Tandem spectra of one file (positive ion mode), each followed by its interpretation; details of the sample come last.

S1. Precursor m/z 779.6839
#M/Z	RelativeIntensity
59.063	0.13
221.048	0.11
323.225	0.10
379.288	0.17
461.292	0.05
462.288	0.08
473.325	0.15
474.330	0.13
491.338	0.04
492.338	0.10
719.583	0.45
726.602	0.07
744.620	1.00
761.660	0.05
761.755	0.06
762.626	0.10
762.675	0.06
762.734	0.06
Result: Tentative composition C47H91N2O6+. This ion alone may not settle the call. Retention time: 9.6 min.

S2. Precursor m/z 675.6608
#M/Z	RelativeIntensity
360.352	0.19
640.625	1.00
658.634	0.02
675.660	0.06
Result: Tentative composition C45H87O3+. This ion alone may not settle the call. Retention time: 9.4 min.

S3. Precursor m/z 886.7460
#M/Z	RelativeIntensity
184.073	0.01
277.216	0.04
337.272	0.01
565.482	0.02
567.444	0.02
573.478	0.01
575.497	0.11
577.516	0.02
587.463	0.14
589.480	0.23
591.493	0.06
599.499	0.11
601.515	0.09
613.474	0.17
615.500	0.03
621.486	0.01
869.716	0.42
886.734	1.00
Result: Composition C55H100NO7+; not identified further. Retention time: 9.3 min.

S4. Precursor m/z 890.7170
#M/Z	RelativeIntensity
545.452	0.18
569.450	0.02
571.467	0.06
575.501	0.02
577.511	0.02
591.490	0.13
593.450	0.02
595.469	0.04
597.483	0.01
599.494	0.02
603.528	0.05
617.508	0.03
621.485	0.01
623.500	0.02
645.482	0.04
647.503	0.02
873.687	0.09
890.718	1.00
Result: Composition C57H96NO6+; not identified further. Retention time: 9.7 min.

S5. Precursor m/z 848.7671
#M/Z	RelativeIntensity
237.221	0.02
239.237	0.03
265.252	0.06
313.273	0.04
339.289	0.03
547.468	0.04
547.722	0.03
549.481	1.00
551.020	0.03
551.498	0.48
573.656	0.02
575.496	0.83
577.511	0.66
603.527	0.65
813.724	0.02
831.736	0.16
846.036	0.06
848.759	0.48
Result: Composition C53H102NO6+; not identified further. Retention time: 10.4 min.
Assigned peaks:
265.252 C18H33O+

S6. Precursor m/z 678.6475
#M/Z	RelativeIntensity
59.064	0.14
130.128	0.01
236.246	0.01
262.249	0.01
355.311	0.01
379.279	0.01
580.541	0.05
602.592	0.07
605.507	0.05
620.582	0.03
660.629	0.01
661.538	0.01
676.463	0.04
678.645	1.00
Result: Likely inorganic or metal-containing ion. Retention time: 8.2 min.

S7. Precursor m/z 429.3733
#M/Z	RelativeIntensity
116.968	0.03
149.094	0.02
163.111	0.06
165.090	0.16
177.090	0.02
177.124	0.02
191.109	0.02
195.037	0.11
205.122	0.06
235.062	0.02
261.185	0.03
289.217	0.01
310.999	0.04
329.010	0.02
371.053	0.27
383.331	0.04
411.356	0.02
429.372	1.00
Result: Likely formula C29H48O2 ([M+H]+, ion C29H49O2+). Retention time: 8.7 min.

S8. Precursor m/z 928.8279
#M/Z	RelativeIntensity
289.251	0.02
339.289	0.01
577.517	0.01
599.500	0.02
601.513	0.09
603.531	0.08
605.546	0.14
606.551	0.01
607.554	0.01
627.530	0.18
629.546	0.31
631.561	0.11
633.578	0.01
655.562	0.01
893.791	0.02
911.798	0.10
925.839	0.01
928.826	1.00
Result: Composition C59H110NO6+; not identified further. Retention time: 10.8 min.

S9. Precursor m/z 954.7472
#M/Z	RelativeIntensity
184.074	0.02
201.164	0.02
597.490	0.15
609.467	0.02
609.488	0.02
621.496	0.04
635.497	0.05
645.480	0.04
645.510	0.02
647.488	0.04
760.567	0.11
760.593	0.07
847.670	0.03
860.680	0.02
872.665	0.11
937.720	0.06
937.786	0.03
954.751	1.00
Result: Tentative composition C62H100NO6+. Retention time: 9.8 min.
Assigned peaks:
201.164 C15H21+
597.490 C39H65O4+
609.467 C43H61O2+
609.488 C40H65O4+
645.510 C40H69O6+
760.593 C49H78NO5+ (C13H22O lost)
860.680 C55H90NO6+ (C7H10 lost)
954.751 precursor

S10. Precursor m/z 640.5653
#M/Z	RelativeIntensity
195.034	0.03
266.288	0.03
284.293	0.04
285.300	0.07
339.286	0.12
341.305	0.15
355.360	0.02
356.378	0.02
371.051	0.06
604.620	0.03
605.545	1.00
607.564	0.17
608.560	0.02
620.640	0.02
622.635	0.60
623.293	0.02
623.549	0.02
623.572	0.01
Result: Likely inorganic or metal-containing ion. Retention time: 8.9 min.

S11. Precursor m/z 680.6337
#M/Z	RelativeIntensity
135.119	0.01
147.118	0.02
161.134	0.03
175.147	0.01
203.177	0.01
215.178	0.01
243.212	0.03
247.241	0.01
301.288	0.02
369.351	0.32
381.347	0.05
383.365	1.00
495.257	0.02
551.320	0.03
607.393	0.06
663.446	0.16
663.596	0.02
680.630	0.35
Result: [M+NH4]+ of C46H78O2; probably SE 28:1/18:2, CCCCCC=CCC=CCCCCCCCC(=O)OC1CCC2(C)C(=CCC3C2CCC2(C)C(C(C)CCC(C)C(C)C)CCC32)C1 or a near isomer. Retention time: 10.9 min.
Assigned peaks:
369.351 C27H45+
383.365 C28H47+
680.630 precursor
Ranked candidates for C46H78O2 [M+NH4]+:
SE 28:1/18:2, CCCCCC=CCC=CCCCCCCCC(=O)OC1CCC2(C)C(=CCC3C2CCC2(C)C(C(C)CCC(C)C(C)C)CCC32)C1: 46%
CCCCCC=CCC=CCCCCCCCC(=O)OC1CCC2(C)C(=CCC3(C)C2CCC2(C)C(C(C)CCCC(C)C)CCC23)C1: 12%
CCCCCC=CCC=CCCCCCCCC(=O)OC1CCC2(C)C(=CCC3C2CCC2(C)C(C(C)CCCCC(C)C)CCC32)C1: 4%
not listed: 38%

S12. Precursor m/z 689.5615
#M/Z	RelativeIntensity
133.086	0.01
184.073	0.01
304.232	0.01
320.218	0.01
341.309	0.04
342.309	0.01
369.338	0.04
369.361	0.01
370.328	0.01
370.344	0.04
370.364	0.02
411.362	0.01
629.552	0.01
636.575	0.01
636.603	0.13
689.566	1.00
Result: Tentative composition C41H78NaO6+. This ion alone may not settle the call. Retention time: 9.3 min.

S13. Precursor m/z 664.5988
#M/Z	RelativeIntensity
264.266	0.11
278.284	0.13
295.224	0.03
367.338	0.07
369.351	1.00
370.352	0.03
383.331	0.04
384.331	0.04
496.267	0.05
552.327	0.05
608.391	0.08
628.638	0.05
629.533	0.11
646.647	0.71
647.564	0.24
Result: Composition C45H78NO2+; not identified further. A better scan would help confirm this. Retention time: 9.4 min.

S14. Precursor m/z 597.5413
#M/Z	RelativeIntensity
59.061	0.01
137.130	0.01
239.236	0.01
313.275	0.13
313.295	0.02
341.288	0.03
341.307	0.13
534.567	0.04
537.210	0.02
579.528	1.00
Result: Composition C37H73O5+; not identified further. This ion alone may not settle the call. Retention time: 8.8 min.

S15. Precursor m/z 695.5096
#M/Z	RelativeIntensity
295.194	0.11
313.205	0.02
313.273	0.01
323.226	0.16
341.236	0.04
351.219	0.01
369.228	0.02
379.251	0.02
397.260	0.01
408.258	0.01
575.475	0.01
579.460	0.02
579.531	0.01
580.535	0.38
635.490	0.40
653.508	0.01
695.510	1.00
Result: Tentative formulas, best first: C39H72N2O6P+ (score 0.09, explains 100%). Neutral losses: C2H4O2 to 635.490. Retention time: 8.5 min.

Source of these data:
Organism: Homo sapiens
Method: positive mode QTOF
Material: fasted plasma
Clinical group: bipolar disorder (type I)
Project: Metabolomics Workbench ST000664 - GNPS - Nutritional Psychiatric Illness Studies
